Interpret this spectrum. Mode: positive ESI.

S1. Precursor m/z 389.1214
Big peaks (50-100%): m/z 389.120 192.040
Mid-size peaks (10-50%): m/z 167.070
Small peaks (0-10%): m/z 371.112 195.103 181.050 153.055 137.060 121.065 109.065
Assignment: Best ion formula, uncertain: C18H22NaO8+. Confidence 0.79. Eluted at 174 s.
Candidates for C18H22O8 [M+Na]+, with the chance of each: 10% COc1cc(C(O)C(CO)Oc2c(OC)cc(O)cc2OC)ccc1O; 4% COc1ccc(C(O)C(O)c2cc(OC)c(OC)c(OC)c2)c(O)c1O; 86% none of these
Annotated peaks: m/z 109.065 C7H9O+; m/z 121.065 C8H9O+; m/z 137.060 C8H9O2+; m/z 153.055 C8H9O3+; m/z 167.070 C9H11O3+; m/z 181.050 C9H9O4+; m/z 192.040 C8H9NaO4+•; m/z 195.103 C11H15O3+; m/z 371.112 C18H20NaO7+ (loss of H2O); m/z 389.120 C18H22NaO8+ precursor

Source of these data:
Species: Homo sapiens
Instrument: Q Exactive
Study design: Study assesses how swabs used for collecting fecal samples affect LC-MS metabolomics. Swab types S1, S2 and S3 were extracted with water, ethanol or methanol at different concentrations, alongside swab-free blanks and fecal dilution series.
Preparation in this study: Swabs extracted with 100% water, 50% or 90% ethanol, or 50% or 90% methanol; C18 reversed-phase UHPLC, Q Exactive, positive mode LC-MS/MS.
Material: feces
Method: C18 RP-UHPLC Q Exactive positive
Extract: 90% methanol
Swab type: S2
Study: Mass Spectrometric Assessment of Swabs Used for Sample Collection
